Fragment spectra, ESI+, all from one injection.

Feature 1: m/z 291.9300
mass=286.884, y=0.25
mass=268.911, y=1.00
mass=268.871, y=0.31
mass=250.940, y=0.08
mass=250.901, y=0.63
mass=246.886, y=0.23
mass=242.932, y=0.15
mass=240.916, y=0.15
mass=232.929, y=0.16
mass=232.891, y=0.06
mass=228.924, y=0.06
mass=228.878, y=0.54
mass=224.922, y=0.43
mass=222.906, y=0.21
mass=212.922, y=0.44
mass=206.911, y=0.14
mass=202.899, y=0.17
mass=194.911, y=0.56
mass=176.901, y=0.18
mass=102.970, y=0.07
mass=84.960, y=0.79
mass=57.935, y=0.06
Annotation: Reads as inorganic or metal-containing ion. RT = 3.5 min

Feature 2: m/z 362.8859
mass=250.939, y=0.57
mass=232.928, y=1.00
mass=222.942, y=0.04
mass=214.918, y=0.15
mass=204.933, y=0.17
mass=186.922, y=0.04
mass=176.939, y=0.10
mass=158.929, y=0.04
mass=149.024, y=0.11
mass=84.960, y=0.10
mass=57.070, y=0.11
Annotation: Reads as inorganic or metal-containing ion. RT = 3.5 min

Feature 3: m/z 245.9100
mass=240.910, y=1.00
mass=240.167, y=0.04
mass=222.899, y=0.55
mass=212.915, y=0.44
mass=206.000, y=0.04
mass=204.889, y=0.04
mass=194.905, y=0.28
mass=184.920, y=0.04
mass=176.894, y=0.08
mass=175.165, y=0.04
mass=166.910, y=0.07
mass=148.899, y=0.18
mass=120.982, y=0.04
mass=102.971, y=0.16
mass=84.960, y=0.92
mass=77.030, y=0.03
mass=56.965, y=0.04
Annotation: Reads as inorganic or metal-containing ion. RT = 3.6 min

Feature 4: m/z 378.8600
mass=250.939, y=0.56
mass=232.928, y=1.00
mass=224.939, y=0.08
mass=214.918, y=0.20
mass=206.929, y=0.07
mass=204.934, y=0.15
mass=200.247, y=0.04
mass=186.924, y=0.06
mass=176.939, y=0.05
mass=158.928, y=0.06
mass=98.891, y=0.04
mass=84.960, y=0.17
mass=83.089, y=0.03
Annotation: Reads as inorganic or metal-containing ion. RT = 3.6 min

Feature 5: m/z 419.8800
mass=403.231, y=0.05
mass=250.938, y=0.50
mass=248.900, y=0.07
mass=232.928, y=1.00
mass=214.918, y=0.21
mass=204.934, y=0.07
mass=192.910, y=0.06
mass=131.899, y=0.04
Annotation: Reads as inorganic or metal-containing ion. RT = 3.6 min

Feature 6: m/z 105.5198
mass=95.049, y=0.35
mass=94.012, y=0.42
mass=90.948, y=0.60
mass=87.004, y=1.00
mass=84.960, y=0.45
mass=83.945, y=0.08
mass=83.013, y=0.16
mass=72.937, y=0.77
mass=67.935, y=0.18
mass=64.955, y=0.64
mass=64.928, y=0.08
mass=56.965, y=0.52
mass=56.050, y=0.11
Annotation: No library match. No confident formula. RT = 3.8 min

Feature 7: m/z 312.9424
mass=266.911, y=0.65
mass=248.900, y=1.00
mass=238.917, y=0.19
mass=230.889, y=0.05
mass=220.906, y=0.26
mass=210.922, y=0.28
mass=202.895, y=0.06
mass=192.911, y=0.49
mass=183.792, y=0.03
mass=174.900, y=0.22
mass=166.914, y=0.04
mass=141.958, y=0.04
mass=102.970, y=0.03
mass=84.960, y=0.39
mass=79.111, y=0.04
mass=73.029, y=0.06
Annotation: Reads as inorganic or metal-containing ion. RT = 4.0 min

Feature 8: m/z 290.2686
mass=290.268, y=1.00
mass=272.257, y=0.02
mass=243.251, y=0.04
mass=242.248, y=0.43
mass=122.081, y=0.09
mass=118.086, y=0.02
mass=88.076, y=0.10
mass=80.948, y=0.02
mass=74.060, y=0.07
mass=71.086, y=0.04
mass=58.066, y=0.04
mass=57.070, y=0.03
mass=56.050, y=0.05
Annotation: Tentatively N,N-bis(2-hydroxyethyl)dodecan-1-amine oxide, CCCCCCCCCCCC[N+]([O-])(CCO)CCO or a related isomer (C16H35NO3, [M+H]+). Likely class: Organonitrogen compounds. RT = 4.7 min.
Peak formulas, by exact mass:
  56.050 C3H6N+
  57.070 C4H9+
  58.066 C3H8N+
  71.086 C5H11+
  74.060 C3H8NO+
  88.076 C4H10NO+
  118.086 C5H12NO2+
  122.081 C4H12NO3+
  242.248 C15H32NO+ (CH4O2 lost)
  290.268 precursor
Ranked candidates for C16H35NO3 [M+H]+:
  N,N-bis(2-hydroxyethyl)dodecan-1-amine oxide, CCCCCCCCCCCC[N+]([O-])(CCO)CCO, p=0.43
  not listed, p=0.57

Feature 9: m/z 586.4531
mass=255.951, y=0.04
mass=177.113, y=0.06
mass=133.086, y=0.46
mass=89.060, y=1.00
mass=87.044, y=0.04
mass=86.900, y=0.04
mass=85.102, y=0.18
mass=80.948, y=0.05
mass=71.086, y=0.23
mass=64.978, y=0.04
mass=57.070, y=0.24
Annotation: Tentatively CCCCCCCCCCCOCCOCCOCCOCCOCCOCCOCCOCCOCCO or a related isomer (C29H60O10, [M+NH4]+). Likely class: Organooxygen compounds. RT = 5.3 min.
Peak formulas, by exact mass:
  57.070 C4H9+
  71.086 C5H11+
  85.102 C6H13+
  87.044 C4H7O2+
  89.060 C4H9O2+
  133.086 C6H13O3+
  177.113 C8H17O4+
Ranked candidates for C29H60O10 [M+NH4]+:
  CCCCCCCCCCCOCCOCCOCCOCCOCCOCCOCCOCCOCCO, p=0.33
  not listed, p=0.67

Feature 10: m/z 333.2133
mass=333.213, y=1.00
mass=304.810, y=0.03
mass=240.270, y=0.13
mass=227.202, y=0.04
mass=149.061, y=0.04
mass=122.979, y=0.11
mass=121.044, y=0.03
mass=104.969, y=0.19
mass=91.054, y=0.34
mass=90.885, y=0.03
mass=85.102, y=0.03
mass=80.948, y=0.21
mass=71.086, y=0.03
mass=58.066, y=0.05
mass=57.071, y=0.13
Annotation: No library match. No confident formula. By mass alone: 91.054 C7H7+, 71.086 C5H11+. RT = 5.3 min

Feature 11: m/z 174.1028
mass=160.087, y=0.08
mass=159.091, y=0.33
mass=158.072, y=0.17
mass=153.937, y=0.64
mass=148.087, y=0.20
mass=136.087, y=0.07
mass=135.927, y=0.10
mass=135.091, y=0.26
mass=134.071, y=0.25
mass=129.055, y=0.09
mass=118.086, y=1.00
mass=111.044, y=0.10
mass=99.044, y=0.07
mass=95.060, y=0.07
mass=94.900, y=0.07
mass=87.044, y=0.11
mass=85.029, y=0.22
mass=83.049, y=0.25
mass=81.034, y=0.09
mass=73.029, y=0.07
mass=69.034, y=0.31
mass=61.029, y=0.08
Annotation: Best ion formula, uncertain: C10H12N3+. This spectrum alone may not be enough to confirm it. Much of the strong signal is not assigned to this ion. RT = 5.8 min

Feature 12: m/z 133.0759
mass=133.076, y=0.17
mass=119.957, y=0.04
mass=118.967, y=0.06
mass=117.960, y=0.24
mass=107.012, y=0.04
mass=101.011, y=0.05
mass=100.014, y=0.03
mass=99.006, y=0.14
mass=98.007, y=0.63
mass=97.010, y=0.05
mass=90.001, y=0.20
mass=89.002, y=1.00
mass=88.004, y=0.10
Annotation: Best ion formula, uncertain: C8H9N2+. This ion alone may not settle the call. Much of the strong signal is not assigned to this ion. RT = 5.8 min

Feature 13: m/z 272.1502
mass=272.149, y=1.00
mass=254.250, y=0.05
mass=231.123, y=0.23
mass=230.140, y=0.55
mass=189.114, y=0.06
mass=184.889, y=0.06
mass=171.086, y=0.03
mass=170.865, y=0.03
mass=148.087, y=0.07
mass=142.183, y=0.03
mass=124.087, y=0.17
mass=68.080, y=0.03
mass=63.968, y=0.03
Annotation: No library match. No confident formula. Losses from the precursor: C2H2O to 230.140. By mass alone: 148.087 C8H10N3+, 124.087 C6H10N3+. RT = 5.9 min

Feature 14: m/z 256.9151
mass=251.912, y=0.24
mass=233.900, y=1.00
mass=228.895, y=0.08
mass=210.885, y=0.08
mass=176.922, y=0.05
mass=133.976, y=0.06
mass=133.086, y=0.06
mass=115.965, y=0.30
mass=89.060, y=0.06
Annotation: Reads as inorganic or metal-containing ion. RT = 5.9 min

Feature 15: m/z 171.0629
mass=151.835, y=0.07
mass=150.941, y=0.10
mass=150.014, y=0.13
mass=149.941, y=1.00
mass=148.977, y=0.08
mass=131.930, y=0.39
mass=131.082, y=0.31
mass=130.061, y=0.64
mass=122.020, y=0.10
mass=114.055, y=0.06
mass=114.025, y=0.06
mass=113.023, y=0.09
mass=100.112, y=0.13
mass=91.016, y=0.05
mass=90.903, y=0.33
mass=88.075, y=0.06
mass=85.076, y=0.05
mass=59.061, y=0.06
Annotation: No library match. No confident formula. By mass alone: 114.055 C5H8NO2+, 113.023 C5H5O3+. RT = 6.0 min

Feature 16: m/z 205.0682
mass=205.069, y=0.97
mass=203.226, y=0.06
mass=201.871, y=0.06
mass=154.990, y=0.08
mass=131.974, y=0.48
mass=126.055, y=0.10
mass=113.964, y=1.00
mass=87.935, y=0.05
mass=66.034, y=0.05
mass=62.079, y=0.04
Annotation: Composition C6H14NaO6+; not identified further. This ion alone may not settle the call. Much of the strong signal is not assigned to this ion. RT = 6.1 min

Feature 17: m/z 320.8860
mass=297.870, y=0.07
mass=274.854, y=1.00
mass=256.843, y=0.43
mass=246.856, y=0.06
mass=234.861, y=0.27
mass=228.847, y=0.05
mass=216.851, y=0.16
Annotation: Reads as inorganic or metal-containing ion. RT = 6.2 min

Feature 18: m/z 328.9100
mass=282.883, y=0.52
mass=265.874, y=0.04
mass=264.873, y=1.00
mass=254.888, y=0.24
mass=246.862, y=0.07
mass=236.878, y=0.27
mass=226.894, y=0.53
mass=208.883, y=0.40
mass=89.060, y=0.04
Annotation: Reads as inorganic or metal-containing ion. RT = 6.2 min

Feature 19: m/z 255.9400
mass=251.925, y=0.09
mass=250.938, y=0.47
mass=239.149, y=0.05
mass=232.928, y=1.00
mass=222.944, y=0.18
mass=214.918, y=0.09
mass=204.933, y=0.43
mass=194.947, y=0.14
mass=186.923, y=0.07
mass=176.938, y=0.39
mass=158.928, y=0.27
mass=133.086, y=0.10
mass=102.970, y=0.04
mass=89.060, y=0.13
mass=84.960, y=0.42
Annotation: Reads as inorganic or metal-containing ion. RT = 6.4 min

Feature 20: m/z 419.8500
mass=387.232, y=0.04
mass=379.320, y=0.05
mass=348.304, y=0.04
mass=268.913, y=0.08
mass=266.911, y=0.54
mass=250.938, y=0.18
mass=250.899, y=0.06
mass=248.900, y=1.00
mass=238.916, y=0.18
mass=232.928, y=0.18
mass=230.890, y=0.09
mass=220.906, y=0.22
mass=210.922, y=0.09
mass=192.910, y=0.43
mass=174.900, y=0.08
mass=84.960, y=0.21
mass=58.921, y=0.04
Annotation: Reads as inorganic or metal-containing ion. RT = 6.5 min

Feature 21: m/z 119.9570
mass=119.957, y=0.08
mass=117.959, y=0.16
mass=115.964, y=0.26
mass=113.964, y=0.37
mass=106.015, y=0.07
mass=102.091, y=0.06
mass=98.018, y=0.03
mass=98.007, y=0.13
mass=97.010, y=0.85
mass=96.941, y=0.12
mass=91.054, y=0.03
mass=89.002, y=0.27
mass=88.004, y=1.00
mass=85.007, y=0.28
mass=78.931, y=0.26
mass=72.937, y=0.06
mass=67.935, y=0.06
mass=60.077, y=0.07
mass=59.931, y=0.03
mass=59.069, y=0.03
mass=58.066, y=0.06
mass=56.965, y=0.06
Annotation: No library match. No confident formula. RT = 6.5 min

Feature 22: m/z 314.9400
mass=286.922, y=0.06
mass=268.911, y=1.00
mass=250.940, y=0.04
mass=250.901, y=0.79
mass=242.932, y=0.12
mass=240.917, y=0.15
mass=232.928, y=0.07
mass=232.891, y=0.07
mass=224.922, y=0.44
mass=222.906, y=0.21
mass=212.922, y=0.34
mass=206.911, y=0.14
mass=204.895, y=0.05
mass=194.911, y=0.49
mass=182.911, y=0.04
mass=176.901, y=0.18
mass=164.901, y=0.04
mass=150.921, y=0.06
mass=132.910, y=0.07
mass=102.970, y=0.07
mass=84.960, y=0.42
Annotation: Reads as inorganic or metal-containing ion. RT = 6.5 min

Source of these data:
Instrument: Q Exactive
This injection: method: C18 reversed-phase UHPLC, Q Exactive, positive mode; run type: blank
Title: EMP 500 Metabolomics
